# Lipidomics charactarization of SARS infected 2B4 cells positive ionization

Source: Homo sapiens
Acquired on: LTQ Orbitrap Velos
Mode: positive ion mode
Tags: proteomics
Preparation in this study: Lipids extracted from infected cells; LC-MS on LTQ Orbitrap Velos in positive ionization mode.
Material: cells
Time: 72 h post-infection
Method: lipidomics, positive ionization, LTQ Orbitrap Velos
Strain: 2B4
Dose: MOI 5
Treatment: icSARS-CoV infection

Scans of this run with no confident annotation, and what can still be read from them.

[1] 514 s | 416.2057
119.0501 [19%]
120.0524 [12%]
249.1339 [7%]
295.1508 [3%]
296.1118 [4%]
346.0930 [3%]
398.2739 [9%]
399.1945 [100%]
Best ion formula, uncertain: C23H30NO6+. This scan alone may not settle the call. Much of the strong signal is not assigned to this ion.

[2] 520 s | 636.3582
401.1946 [2%]
419.1926 [2%]
529.2684 [29%]
547.2617 [50%] <C25H41NO12+•>
601.3209 [35%] <C30H49O12+ loss of H2O + NH3>
618.4694 [6%]
619.3558 [100%] <C30H53NO12+•>
Composition C30H54NO13+; not identified further. This scan alone may not settle the call.

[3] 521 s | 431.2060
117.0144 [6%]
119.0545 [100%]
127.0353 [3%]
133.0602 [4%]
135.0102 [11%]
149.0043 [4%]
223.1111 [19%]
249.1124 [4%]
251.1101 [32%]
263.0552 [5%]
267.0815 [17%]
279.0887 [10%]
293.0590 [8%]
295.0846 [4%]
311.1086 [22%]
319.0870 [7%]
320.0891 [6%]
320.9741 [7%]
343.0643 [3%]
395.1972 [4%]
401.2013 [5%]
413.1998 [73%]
Composition C24H31O7+; not identified further. This scan alone may not settle the call.

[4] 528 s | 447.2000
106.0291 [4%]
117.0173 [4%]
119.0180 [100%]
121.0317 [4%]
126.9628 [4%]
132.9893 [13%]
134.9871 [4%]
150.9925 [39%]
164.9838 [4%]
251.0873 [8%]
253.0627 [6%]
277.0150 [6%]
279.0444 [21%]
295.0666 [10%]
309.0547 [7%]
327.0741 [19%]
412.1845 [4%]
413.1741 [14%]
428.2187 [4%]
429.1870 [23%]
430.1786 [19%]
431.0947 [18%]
Composition C24H31O8+; not identified further. This scan alone may not settle the call. Much of the strong signal is not assigned to this ion.

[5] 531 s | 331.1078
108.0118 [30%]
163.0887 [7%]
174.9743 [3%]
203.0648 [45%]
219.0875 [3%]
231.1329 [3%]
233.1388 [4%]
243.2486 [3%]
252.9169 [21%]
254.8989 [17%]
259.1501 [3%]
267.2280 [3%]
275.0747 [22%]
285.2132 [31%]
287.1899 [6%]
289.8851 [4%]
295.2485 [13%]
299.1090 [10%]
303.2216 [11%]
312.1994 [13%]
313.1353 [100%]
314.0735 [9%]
Best ion formula, uncertain: C20H15N2O3+. This scan alone may not settle the call. Much of the strong signal is not assigned to this ion.

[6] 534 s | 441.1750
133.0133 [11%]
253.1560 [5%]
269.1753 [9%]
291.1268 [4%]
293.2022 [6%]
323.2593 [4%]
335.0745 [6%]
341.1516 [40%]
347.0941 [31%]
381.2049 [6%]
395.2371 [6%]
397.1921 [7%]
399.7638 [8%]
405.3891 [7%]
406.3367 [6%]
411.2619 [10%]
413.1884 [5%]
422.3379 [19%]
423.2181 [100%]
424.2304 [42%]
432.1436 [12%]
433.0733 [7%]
Best ion formula, uncertain: C21H29O10+. This scan alone may not settle the call. Much of the strong signal is not assigned to this ion.

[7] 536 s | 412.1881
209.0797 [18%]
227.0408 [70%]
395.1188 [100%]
Composition C21H31ClNO5+; not identified further. This scan alone may not settle the call. Much of the strong signal is not assigned to this ion.

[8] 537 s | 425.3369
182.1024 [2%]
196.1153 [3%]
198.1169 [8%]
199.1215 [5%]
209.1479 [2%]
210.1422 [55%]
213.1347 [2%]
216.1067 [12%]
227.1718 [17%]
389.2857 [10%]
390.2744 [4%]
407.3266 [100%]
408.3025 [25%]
Best ion formula, uncertain: C24H45N2O4+.

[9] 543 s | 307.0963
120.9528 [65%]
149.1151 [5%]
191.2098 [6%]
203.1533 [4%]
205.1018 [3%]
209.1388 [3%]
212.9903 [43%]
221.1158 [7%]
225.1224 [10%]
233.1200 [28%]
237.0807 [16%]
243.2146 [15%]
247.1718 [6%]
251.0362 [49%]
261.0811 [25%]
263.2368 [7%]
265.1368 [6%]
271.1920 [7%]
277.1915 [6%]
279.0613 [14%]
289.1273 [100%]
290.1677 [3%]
Best ion formula, uncertain: C19H15O4+. This scan alone may not settle the call. Much of the strong signal is not assigned to this ion.

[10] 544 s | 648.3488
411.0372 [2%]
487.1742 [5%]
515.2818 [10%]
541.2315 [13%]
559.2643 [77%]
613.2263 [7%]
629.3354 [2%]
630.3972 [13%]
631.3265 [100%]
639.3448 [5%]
Best ion formula, uncertain: C33H50N3O10+. This scan alone may not settle the call.

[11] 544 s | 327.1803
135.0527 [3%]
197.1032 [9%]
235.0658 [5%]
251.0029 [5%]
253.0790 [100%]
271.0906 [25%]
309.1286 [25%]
Best ion formula, uncertain: C17H27O6+. This scan alone may not settle the call. Much of the strong signal is not assigned to this ion.

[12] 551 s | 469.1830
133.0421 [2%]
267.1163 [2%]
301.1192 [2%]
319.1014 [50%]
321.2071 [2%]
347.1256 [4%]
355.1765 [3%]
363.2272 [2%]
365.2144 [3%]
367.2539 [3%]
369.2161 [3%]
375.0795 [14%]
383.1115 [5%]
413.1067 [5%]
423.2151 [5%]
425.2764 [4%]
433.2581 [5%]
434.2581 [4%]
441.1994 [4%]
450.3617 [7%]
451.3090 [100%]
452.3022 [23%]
Best ion formula, uncertain: C24H30NaO8+. This scan alone may not settle the call. Much of the strong signal is not assigned to this ion.

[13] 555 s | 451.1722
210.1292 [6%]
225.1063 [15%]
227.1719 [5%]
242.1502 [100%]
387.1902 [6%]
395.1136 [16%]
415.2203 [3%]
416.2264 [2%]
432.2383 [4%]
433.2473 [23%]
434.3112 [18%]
Best ion formula, uncertain: C24H28NaO7+. Another ion of the same compound would help confirm this.

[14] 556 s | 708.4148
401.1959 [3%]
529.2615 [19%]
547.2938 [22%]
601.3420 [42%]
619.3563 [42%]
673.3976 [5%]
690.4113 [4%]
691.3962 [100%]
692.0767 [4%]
Best ion formula, uncertain: C34H62NO14+. This scan alone may not settle the call.

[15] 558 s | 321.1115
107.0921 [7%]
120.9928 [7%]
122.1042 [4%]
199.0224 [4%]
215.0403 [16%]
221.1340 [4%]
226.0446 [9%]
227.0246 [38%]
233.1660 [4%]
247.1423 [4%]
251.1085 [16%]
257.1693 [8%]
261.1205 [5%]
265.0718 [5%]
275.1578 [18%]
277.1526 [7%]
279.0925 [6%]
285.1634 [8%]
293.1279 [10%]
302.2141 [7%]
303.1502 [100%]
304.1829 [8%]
Composition C20H17O4+; not identified further. This scan alone may not settle the call. Much of the strong signal is not assigned to this ion.

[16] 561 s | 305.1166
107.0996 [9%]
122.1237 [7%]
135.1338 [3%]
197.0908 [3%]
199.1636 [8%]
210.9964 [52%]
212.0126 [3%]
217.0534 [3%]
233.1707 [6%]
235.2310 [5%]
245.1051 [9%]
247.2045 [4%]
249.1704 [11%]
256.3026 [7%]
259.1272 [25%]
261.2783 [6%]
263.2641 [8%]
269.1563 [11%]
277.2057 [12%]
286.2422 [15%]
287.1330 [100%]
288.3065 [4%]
Composition C20H17O3+; not identified further. This scan alone may not settle the call. Much of the strong signal is not assigned to this ion.

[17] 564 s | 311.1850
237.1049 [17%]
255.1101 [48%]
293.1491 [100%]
Best ion formula, uncertain: C17H27O5+. This scan alone may not settle the call. Much of the strong signal is not assigned to this ion.

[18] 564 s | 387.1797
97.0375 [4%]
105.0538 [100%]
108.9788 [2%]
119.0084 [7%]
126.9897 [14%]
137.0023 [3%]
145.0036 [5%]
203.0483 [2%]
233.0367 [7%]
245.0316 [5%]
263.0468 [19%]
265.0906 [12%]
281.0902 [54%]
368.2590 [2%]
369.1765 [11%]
Best ion formula, uncertain: C22H27O6+. This scan alone may not settle the call. Much of the strong signal is not assigned to this ion.

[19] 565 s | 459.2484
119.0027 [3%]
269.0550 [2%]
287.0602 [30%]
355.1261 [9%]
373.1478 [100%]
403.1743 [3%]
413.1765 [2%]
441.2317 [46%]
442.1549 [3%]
Composition C25H35N2O6+; not identified further. This scan alone may not settle the call. Much of the strong signal is not assigned to this ion.

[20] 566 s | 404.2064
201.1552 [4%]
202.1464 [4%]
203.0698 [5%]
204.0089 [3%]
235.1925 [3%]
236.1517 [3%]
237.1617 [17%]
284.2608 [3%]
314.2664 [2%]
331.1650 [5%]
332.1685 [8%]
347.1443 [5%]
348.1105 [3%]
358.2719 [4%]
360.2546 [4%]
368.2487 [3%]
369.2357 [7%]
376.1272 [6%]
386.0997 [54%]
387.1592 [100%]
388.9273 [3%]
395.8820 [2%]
Best ion formula, uncertain: C22H30NO6+. This scan alone may not settle the call. Much of the strong signal is not assigned to this ion.

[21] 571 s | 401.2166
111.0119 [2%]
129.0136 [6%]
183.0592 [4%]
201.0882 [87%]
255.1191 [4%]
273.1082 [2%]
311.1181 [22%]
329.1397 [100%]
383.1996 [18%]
Composition C20H33O8+; not identified further. This scan alone may not settle the call. Much of the strong signal is not assigned to this ion.

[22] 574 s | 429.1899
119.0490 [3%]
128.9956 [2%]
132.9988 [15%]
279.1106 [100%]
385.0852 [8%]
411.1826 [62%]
Composition C24H29O7+; not identified further. This scan alone may not settle the call. Much of the strong signal is not assigned to this ion.
